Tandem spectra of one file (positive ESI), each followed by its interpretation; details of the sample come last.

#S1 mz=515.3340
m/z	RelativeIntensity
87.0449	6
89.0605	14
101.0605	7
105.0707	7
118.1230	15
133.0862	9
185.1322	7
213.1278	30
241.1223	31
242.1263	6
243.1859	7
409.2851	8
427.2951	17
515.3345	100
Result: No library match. No formula scored well. Low-mass fragments fit 133.0862 C6H13O3+, 118.1230 C6H16NO+, 105.0707 C8H9+, 101.0605 C5H9O2+, 89.0605 C4H9O2+, 87.0449 C4H7O2+. Retention 855 s.

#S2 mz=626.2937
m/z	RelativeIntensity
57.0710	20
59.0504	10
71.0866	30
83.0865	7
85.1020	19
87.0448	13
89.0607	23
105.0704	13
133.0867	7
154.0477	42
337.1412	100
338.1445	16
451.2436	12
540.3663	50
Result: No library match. No formula scored well. Low-mass fragments fit 133.0867 C6H13O3+, 105.0704 C8H9+, 89.0607 C4H9O2+, 87.0448 C4H7O2+, 85.1020 C6H13+, 83.0865 C6H11+. Retention 860 s.

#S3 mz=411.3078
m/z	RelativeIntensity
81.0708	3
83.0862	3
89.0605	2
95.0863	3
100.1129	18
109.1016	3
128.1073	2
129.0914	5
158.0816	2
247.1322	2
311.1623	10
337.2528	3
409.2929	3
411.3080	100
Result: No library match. No formula scored well. Low-mass fragments fit 158.0816 C7H12NO3+, 129.0914 C7H13O2+, 128.1073 C7H14NO+, 109.1016 C8H13+, 100.1129 C6H14N+, 95.0863 C7H11+, 89.0605 C4H9O2+, 83.0862 C6H11+, 81.0708 C6H9+. Retention 901 s.

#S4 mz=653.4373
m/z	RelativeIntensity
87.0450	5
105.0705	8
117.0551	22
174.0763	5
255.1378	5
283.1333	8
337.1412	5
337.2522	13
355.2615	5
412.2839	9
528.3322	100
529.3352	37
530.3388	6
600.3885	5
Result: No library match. No formula scored well. Low-mass fragments fit 117.0551 C5H9O3+, 105.0705 C8H9+. Retention 865 s.

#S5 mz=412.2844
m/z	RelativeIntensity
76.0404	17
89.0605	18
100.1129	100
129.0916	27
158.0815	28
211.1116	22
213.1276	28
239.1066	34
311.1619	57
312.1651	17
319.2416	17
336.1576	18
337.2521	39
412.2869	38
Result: Best ion formula, uncertain: C26H38NO3+. May be an in-source fragment. Estimated probability 0.63. Retention 898 s.
Fragment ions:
  76.0404 = C2H6NO2+
  100.1129 = C6H14N+
  129.0916 = C7H13O2+
  158.0815 = C7H12NO3+
  211.1116 = C15H15O+
  213.1276 = C15H17O+
  239.1066 = C16H15O2+
  412.2869 = C26H38NO3+ precursor

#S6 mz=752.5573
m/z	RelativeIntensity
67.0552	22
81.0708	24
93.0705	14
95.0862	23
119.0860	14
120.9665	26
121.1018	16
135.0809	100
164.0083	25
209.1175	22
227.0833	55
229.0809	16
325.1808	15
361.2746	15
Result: Likely the lipid PE O-36:2 (C41H80NO7P, [M+Na]+). This ion alone may not settle the call. Estimated probability 0.85. Retention 848 s.
Fragment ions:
  67.0552 = C5H7+
  81.0708 = C6H9+
  93.0705 = C7H9+
  95.0862 = C7H11+
  119.0860 = C9H11+
  121.1018 = C9H13+
  135.0809 = C9H11O+
  164.0083 = C2H8NNaO4P+
  209.1175 = C12H17O3+
  325.1808 = C21H25O3+
  361.2746 = C23H37O3+

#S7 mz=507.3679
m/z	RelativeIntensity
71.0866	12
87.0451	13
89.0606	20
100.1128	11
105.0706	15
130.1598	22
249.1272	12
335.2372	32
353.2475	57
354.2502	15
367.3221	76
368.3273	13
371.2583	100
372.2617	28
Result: Likely formula C30H50O6 ([M+H]+, ion C30H51O6+). Retention 925 s.

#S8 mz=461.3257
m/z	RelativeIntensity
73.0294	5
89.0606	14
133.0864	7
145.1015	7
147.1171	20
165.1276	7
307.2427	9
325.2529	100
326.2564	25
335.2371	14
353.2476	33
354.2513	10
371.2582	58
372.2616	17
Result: Likely formula C28H44O5 ([M+H]+, ion C28H45O5+). Estimated probability 0.82. Retention 944 s.
Fragment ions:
  73.0294 = C3H5O2+
  145.1015 = C11H13+
  147.1171 = C11H15+
  165.1276 = C11H17O+
  325.2529 = C23H33O+
  371.2582 = C24H35O3+

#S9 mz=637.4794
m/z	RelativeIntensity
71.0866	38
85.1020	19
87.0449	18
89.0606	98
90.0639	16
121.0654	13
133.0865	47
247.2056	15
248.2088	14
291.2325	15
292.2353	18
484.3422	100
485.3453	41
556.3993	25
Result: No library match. No formula scored well. Low-mass fragments fit 133.0865 C6H13O3+, 121.0654 C8H9O+, 89.0606 C4H9O2+, 87.0449 C4H7O2+, 85.1020 C6H13+. Retention 912 s.

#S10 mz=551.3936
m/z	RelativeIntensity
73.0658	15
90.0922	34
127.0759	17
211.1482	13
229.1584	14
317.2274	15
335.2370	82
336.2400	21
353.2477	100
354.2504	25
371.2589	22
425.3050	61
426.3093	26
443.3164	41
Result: Best ion formula, uncertain: C32H55O7+. This ion alone may not settle the call. Some main peaks are unassigned, so the spectrum may be mixed. Retention 888 s.

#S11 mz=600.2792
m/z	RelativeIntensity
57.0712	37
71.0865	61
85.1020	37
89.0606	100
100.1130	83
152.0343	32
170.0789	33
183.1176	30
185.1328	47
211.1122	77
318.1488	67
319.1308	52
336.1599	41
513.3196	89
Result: Best ion formula, uncertain: C32H42NO10+. Estimated probability 0.77. Retention 915 s.
Fragment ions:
  71.0865 = C5H11+
  85.1020 = C6H13+
  89.0606 = C4H9O2+
  100.1130 = C6H14N+
  152.0343 = C7H6NO3+
  183.1176 = C14H15+
  185.1328 = C14H17+
  211.1122 = C15H15O+
  318.1488 = C21H20NO2+
  336.1599 = C21H22NO3+

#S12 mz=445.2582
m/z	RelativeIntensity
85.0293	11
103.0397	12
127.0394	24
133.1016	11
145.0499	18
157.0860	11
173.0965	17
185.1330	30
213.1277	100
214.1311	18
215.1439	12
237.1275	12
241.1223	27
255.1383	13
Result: Likely formula C26H36O6 ([M+H]+, ion C26H37O6+). Estimated probability 0.76. Retention 900 s.
Fragment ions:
  85.0293 = C4H5O2+
  103.0397 = C4H7O3+
  127.0394 = C6H7O3+
  133.1016 = C10H13+
  145.0499 = C6H9O4+
  157.0860 = C8H13O3+
  173.0965 = C12H13O+
  185.1330 = C14H17+
  213.1277 = C15H17O+
  215.1439 = C15H19O+
  237.1275 = C17H17O+
  241.1223 = C16H17O2+
  255.1383 = C17H19O2+

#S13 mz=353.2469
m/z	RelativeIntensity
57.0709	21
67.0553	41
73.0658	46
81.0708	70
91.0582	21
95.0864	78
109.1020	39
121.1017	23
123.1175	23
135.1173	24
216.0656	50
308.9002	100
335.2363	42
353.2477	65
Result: Best ion formula, uncertain: C24H33O2+. Estimated probability 0.67. Retention 908 s.
Fragment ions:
  57.0709 = C4H9+
  67.0553 = C5H7+
  73.0658 = C4H9O+
  81.0708 = C6H9+
  95.0864 = C7H11+
  109.1020 = C8H13+
  121.1017 = C9H13+
  123.1175 = C9H15+
  135.1173 = C10H15+
  353.2477 = C24H33O2+ precursor

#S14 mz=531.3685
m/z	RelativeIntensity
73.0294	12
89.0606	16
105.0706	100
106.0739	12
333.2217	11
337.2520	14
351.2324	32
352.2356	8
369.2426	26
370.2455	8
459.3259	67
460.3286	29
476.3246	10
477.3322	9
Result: Best ion formula, uncertain: C32H51O6+. This ion alone may not settle the call. Estimated probability 0.50. Retention 939 s.
Fragment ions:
  73.0294 = C3H5O2+
  105.0706 = C8H9+
  369.2426 = C24H33O3+
  459.3259 = C32H43O2+

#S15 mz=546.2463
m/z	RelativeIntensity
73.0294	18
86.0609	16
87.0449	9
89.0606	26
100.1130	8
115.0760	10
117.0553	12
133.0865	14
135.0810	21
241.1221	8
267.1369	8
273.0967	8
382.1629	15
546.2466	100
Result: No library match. No formula scored well. Low-mass fragments fit 135.0810 C9H11O+, 133.0865 C6H13O3+, 117.0553 C5H9O3+, 115.0760 C6H11O2+, 100.1130 C6H14N+, 89.0606 C4H9O2+, 87.0449 C4H7O2+, 86.0609 C4H8NO+. Retention 869 s.

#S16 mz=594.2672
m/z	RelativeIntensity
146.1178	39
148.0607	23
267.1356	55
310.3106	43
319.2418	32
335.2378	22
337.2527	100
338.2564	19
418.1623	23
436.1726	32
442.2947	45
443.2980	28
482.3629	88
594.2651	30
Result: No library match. No formula scored well. Retention 866 s.

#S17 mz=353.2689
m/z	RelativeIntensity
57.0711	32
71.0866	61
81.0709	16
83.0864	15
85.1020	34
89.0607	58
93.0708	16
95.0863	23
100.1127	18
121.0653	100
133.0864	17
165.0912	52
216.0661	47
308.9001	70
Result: [M+H]+ of C21H36O4; a weak lead is 2-[2-[2-(4-nonylphenoxy)ethoxy]ethoxy]ethanol, CCCCCCCCCc1ccc(OCCOCCOCCO)cc1 or something close to it. Estimated probability 0.50. Retention 938 s.
Fragment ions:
  57.0711 = C4H9+
  71.0866 = C5H11+
  81.0709 = C6H9+
  83.0864 = C6H11+
  85.1020 = C6H13+
  93.0708 = C7H9+
  95.0863 = C7H11+
  121.0653 = C8H9O+
  165.0912 = C10H13O2+
Structure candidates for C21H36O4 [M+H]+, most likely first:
  2-[2-[2-(4-nonylphenoxy)ethoxy]ethoxy]ethanol, CCCCCCCCCc1ccc(OCCOCCOCCO)cc1, p=0.20
  not listed, p=0.80

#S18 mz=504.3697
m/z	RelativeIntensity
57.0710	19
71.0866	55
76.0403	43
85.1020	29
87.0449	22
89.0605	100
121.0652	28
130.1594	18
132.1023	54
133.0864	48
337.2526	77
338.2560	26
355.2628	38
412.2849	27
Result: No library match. No formula scored well. Low-mass fragments fit 133.0864 C6H13O3+, 132.1023 C6H14NO2+, 130.1594 C8H20N+, 121.0652 C8H9O+, 89.0605 C4H9O2+, 87.0449 C4H7O2+, 85.1020 C6H13+, 76.0403 C2H6NO2+. Retention 852 s.

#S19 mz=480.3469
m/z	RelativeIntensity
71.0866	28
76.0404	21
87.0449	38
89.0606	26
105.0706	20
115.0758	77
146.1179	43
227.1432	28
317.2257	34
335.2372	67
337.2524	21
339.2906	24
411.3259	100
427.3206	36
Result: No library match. No formula scored well. Low-mass fragments fit 146.1179 C7H16NO2+, 115.0758 C6H11O2+, 105.0706 C8H9+, 89.0606 C4H9O2+, 87.0449 C4H7O2+. Retention 942 s.

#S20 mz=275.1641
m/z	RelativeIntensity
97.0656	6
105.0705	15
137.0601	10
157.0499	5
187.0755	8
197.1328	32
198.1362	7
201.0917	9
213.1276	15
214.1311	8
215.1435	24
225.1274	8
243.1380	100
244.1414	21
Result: Likely formula C17H22O3 ([M+H]+, ion C17H23O3+). Estimated probability 0.84. Retention 904 s.
Fragment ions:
  97.0656 = C6H9O+
  105.0705 = C8H9+
  137.0601 = C8H9O2+
  187.0755 = C12H11O2+
  197.1328 = C15H17+
  201.0917 = C13H13O2+
  213.1276 = C15H17O+
  215.1435 = C15H19O+
  225.1274 = C16H17O+
  243.1380 = C16H19O2+

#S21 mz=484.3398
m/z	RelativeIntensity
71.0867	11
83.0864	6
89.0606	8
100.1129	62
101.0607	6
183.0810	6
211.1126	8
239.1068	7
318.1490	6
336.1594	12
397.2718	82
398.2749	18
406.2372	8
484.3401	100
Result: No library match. Candidate ion formulas, none certain: C23H51NO7P+ (61% of fragment height). Top candidate: [M+H]+ of C23H50NO7P. Under C23H51NO7P+: peaks explained: 397.2718 C19H42O6P+, 211.1126 C15H15O+, 183.0810 C13H11O+, 101.0607 C5H9O2+, 100.1129 C6H14N+, 89.0606 C4H9O2+, 83.0864 C6H11+, 71.0867 C5H11+. Retention 881 s.

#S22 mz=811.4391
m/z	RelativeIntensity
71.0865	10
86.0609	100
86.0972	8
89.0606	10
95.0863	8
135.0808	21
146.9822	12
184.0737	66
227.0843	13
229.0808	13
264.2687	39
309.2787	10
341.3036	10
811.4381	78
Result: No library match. No formula scored well. Low-mass fragments fit 135.0808 C9H11O+, 95.0863 C7H11+, 89.0606 C4H9O2+, 86.0972 C5H12N+, 86.0609 C4H8NO+. Retention 936 s.

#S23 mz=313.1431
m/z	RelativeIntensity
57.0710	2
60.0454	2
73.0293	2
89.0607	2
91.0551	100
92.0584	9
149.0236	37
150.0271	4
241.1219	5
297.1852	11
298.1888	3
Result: [M+H]+ of C19H20O4; a weak lead is Benzyl butyl phthalate, CCCCOC(=O)c1ccccc1C(=O)OCc1ccccc1 or something close to it. Estimated probability 0.61. Retention 903 s.
Fragment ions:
  91.0551 = C7H7+
  149.0236 = C8H5O3+
Structure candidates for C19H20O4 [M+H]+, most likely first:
  Benzyl butyl phthalate, CCCCOC(=O)c1ccccc1C(=O)OCc1ccccc1, p=0.61
  not listed, p=0.39

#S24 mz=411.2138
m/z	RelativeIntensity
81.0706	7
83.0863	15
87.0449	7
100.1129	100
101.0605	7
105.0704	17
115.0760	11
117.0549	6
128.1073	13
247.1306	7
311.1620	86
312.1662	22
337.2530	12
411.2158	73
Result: Best ion formula, uncertain: C23H32NaO5+. This ion alone may not settle the call. Retention 905 s.

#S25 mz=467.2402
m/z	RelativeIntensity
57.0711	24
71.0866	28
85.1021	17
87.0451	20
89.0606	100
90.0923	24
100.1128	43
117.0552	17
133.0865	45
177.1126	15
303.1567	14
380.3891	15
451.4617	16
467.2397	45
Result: Likely formula C26H36O6 ([M+Na]+, ion C26H36NaO6+). This ion alone may not settle the call. Estimated probability 0.73. Retention 899 s.
Fragment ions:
  57.0711 = C4H9+
  71.0866 = C5H11+
  85.1021 = C6H13+
  87.0451 = C4H7O2+
  117.0552 = C5H9O3+
  303.1567 = C16H24NaO4+
  467.2397 = C26H36NaO6+ precursor

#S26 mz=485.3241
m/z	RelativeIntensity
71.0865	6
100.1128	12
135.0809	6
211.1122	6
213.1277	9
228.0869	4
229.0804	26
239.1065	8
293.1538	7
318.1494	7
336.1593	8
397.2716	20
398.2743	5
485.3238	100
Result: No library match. No formula scored well. Low-mass fragments fit 135.0809 C9H11O+, 100.1128 C6H14N+. Retention 868 s.

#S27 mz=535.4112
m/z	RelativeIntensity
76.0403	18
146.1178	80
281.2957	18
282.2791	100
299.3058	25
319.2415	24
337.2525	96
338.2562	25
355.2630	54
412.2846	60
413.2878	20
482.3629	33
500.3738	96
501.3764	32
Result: Best ion formula, uncertain: C31H55N2O5+. Retention 903 s.

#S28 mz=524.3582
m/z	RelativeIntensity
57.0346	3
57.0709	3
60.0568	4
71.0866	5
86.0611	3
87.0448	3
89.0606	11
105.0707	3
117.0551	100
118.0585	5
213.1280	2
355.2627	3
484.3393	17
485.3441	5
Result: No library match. Candidate ion formulas, none certain: C29H50NO7+ (71% of fragment height). Top candidate: [M+H]+ of C29H49NO7. Under C29H50NO7+: fragments: 117.0551 C5H9O3+, 71.0866 C5H11+. Retention 882 s.

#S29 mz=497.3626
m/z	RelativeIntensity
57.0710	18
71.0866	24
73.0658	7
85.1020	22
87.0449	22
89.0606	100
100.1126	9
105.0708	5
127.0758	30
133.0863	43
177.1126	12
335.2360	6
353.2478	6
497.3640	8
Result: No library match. No formula scored well. Low-mass fragments fit 133.0863 C6H13O3+, 127.0758 C7H11O2+, 105.0708 C8H9+, 100.1126 C6H14N+, 89.0606 C4H9O2+, 87.0449 C4H7O2+, 85.1020 C6H13+. Retention 907 s.

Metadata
Species: Fusarium fujikuroi
MS platform: Q Exactive
Treatment: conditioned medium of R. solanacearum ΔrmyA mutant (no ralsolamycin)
Material: culture extract
Medium: low-nitrogen ICI medium (6 mM NH4NO3)
Project: Fusarium
Tags: Co-Culture 10% ICI 100% ICI
